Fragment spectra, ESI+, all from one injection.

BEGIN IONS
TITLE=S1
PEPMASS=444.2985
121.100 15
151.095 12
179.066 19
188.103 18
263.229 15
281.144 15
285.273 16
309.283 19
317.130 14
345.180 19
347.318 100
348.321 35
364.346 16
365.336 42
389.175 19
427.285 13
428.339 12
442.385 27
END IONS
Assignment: Ion formula C20H46NO7S+; adduct and structure open. This ion alone may not settle the call. RT 6.8 min.

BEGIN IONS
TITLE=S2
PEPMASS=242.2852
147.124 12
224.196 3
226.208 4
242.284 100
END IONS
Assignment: Tentative composition C16H36N+. RT 7.2 min.

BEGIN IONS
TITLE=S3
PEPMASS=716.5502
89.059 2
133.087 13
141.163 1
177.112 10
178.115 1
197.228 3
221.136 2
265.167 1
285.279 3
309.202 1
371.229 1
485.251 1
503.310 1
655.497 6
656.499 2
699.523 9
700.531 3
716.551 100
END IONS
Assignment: C36H78NO12+; most likely C36H74O12 as [M+NH4]+. No structure assigned. (p = 0.89). RT 7.3 min.
Annotated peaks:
  89.059 C4H9O2+
  133.087 C6H13O3+
  141.163 C10H21+
  177.112 C8H17O4+
  285.279 C18H37O2+
  655.497 C34H71O11+ (C2H7NO lost)
  699.523 C36H75O12+ (NH3 lost)
  716.551 precursor
Ranked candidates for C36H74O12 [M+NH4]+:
  CCCCCCCCCCCCCCOCCOCCOCCOCCOCCOCCOCCOCCOCCOCCOCCO (0.45)
  not listed (0.55)

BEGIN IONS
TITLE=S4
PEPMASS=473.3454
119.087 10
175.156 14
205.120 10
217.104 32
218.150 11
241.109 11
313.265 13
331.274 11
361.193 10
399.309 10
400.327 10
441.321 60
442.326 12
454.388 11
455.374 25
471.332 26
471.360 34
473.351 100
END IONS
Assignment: Neutral losses: CH4O to 441.321. No confident formula. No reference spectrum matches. RT 7.8 min.

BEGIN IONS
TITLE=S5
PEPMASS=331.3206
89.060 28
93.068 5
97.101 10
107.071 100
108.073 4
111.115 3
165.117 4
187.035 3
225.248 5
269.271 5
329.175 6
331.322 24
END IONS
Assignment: Tentative composition C20H43O3+. This scan alone may not settle the call. (p = 0.81). RT 8.1 min.
Annotated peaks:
  97.101 C7H13+
  107.071 C4H11O3+
  331.322 precursor
Ranked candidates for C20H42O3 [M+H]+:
  2-(2-hexadecoxyethoxy)ethanol, CCCCCCCCCCCCCCCCOCCOCCO (0.10)
  1-O-hexadecyl-2-O-methyl-glycerol, CCCCCCCCCCCCCCCCOCC(CO)OC (0.04)
  2-(2-hexadecan-6-yloxyethoxy)ethanol, CCCCCCCCCCC(CCCCC)OCCOCCO (0.03)
  not listed (0.83)

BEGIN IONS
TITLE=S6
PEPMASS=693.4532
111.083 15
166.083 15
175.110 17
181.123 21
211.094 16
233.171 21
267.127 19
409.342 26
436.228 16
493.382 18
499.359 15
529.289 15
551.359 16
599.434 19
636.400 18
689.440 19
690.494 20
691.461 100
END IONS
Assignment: Tentative composition C37H66NaO10+. This scan alone may not settle the call. RT 8.3 min.

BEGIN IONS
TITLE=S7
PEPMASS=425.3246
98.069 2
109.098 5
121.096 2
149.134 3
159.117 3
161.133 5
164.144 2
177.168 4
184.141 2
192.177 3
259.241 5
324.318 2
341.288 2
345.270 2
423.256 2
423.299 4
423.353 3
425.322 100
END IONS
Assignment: By mass alone: 164.144 C11H18N+, 161.133 C12H17+, 159.117 C12H15+, 121.096 C4H13N2O2+. No confident formula. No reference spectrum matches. RT 8.3 min.

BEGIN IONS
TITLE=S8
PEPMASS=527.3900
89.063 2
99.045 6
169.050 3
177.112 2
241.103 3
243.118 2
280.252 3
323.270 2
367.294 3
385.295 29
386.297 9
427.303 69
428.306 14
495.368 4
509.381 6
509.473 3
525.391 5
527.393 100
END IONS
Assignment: No confident formula. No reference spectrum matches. RT 8.5 min.

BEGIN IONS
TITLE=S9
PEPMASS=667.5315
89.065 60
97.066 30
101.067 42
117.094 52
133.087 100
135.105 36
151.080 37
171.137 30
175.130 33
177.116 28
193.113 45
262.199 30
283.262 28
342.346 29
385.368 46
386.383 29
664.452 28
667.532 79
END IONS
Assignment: Tentative composition C36H75O10+. This scan alone may not settle the call. Much of the strong signal is not assigned to this ion. RT 8.5 min.

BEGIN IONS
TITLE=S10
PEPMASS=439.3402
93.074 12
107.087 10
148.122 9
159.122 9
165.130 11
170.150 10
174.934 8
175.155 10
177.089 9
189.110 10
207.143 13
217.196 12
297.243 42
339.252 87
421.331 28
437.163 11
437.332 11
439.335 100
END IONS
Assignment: Neutral losses: H2O to 421.331. Ranked ion formulas (unconfirmed): C27H43N4O+ 0.10. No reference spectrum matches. RT 8.6 min.

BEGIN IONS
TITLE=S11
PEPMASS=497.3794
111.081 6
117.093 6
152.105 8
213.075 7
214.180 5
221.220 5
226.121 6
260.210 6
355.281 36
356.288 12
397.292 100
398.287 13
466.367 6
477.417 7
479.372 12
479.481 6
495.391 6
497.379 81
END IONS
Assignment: Neutral losses: H2O to 479.372. By mass alone: 111.081 C7H11O+. No confident formula. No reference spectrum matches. RT 8.8 min.

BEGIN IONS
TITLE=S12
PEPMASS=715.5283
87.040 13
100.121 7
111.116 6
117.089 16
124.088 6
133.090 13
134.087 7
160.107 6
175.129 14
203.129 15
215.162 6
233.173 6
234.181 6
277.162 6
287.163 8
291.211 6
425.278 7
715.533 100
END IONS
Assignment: By mass alone: 160.107 C6H14N3O2+, 111.116 C8H15+. No confident formula. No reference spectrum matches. RT 9.0 min.

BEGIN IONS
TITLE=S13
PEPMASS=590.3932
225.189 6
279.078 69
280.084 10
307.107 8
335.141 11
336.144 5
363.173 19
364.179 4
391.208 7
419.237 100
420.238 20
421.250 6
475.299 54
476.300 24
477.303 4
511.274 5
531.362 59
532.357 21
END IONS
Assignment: Tentative composition C34H57NO5P+. (p = 0.53). RT 9.3 min.
Annotated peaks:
  307.107 C16H20O4P+
  335.141 C18H24O4P+
  363.173 C20H28O4P+
  419.237 C24H36O4P+ (C10H21NO lost)
  421.250 C24H38O4P+ (C10H19NO lost)
  531.362 C32H52O4P+ (C2H5NO lost)
  532.357 C31H51NO4P+ (C3H6O lost)

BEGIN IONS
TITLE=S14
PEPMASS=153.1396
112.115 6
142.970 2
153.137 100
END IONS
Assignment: Tentative composition C9H17N2+. This scan alone may not settle the call. RT 9.9 min.

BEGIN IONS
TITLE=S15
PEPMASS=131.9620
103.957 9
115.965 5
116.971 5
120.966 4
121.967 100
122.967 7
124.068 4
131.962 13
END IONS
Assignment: Likely inorganic or metal-containing ion. (p = 0.80). RT 10.0 min.

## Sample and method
Species: Homo sapiens
Instrument: maXis
Preparation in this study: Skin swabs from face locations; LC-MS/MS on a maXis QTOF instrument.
Treatment: Colgate facial cleanser
Time: day 14, 88 hours after use
Material: facial skin swab
Project: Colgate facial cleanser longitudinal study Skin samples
Keywords: Facial cleanser, skin, temporal
Repository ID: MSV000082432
